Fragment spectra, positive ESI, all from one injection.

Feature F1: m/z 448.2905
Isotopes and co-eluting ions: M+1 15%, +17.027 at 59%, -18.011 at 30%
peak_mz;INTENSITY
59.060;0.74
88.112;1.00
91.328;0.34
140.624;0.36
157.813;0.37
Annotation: Ion formula C22H42NO8+; adduct and structure open. This scan alone may not settle the call. Much of the strong signal is not assigned to this ion. Retention 1578 s. Collision energy 30.

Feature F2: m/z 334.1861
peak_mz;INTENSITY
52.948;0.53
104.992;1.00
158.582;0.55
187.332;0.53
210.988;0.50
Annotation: Ion formula C15H28NO7+; adduct and structure open. This scan alone may not settle the call. Much of the strong signal is not assigned to this ion. The spectrum may be mixed. Retention 1578 s. Collision energy 30.

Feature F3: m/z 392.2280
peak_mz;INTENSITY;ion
57.070;0.08;C4H9+
71.085;0.14;C5H11+
88.112;0.04;
149.023;1.00;C8H5O3+
150.027;0.46;
167.034;0.14;C8H7O4+
168.036;0.03;
Annotation: Tentative composition C18H34NO8+. This spectrum alone may not be enough to confirm it. Confidence 0.62. The spectrum may be mixed. Retention 1578 s. Collision energy 30.

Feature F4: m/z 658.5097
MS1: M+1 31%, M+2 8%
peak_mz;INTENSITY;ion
89.060;1.00;C4H9O2+
131.437;0.12;
133.086;0.98;C6H13O3+
177.112;0.18;C8H17O4+
183.677;0.12;
326.491;0.13;
Annotation: Likely formula C33H68O11 ([M+NH4]+, ion C33H72NO11+). Class: Organooxygen compounds. Confidence 0.84. Retention 1578 s. Collision energy 30.
Chance of each structure for C33H68O11 [M+NH4]+: C13-Alcohol-10-ethoxylate, CCCCCCCCCCCCCOCCOCCOCCOCCOCCOCCOCCOCCOCCOCCO, p=22% | something else, p=78%

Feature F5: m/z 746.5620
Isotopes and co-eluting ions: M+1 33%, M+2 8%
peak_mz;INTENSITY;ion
88.287;0.27;
89.060;0.83;C4H9O2+
94.546;0.30;
109.749;0.25;
133.086;1.00;C6H13O3+
166.894;0.28;
Annotation: Likely formula C37H76O13 ([M+NH4]+, ion C37H80NO13+). Confidence 0.72. Retention 1578 s. Collision energy 30.
Chance of each structure for C37H76O13 [M+NH4]+: CCCCCCCCCCCCCOCCOCCOCCOCCOCCOCCOCCOCCOCCOCCOCCOCCO, p=18% | something else, p=82%

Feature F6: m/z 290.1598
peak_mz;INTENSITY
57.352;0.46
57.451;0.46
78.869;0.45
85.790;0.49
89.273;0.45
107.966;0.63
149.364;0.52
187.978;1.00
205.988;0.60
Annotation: Tentative composition C13H24NO6+. This scan alone may not settle the call. Much of the strong signal is not assigned to this ion. The spectrum may be mixed. Retention 1578 s. Collision energy 30.

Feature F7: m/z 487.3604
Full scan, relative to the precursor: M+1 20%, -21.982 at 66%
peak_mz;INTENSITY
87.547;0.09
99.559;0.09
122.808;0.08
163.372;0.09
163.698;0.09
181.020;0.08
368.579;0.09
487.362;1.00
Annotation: Ion formula C25H52NaO7+; adduct and structure open. Another ion of the same compound would help confirm this. Retention 1579 s. Collision energy 30.

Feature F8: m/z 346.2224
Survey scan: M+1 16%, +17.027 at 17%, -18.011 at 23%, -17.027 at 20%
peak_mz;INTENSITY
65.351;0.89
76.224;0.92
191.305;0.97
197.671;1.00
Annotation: Tentative composition C17H32NO6+. Another ion of the same compound would help confirm this. Much of the strong signal is not assigned to this ion. Retention 1579 s. Collision energy 30.

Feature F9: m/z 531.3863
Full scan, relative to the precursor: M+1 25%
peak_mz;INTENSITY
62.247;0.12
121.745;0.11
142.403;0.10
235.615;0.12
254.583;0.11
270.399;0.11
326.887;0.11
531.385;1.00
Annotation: Ion formula C27H56NaO8+; adduct and structure open. Another ion of the same compound would help confirm this. Retention 1579 s. Collision energy 30.

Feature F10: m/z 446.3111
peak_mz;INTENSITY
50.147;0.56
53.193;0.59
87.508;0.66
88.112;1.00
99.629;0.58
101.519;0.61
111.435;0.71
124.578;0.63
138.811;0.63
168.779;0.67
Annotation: Tentative composition C23H44NO7+. May be an in-source fragment. Much of the strong signal is not assigned to this ion. The spectrum may be mixed. Retention 1579 s. Collision energy 30.

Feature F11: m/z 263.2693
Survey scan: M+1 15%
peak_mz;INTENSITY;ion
104.992;0.19;
132.138;1.00;C7H18NO+
146.154;0.20;C8H20NO+
200.064;0.04;
213.936;0.04;
259.292;0.04;
Annotation: Tentative composition C14H35N2O2+. Confidence 0.74. Retention 1579 s. Collision energy 30.

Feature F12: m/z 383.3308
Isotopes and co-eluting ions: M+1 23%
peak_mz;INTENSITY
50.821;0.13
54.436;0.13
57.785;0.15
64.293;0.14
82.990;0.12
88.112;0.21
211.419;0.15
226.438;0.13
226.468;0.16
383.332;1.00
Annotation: Tentative composition C27H43O+. This scan alone may not settle the call. Much of the strong signal is not assigned to this ion. Retention 1579 s. Collision energy 30.

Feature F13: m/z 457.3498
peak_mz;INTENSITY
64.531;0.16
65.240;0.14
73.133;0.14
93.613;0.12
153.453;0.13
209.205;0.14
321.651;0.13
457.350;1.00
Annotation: Tentative composition C24H50NaO6+. Another ion of the same compound would help confirm this. The spectrum may be mixed. Retention 1580 s. Collision energy 30.

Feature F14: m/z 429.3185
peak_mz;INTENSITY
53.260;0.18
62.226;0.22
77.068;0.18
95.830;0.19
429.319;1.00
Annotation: Tentative composition C22H46NaO6+. Another ion of the same compound would help confirm this. The spectrum may be mixed. Retention 1580 s. Collision energy 30.

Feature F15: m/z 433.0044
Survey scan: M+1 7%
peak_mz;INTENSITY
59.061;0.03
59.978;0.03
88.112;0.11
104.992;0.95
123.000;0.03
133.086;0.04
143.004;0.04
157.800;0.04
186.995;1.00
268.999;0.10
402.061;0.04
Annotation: Likely salt cluster ion: C10H15O10Na6+. Confidence 0.87. Retention 1580 s. Collision energy 30.

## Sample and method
Organism: Caenorhabditis elegans
Instrument: Thermo Orbitrap ID-X Tribrid
Sample: time: day 1 adult; material: whole worms (day 1 adults); method: positive mode lipidomics, C18; genotype: wild type; medium: NGM plates with OP50, 51 mM NaCl; sample source: C.Elegans tissue
Study: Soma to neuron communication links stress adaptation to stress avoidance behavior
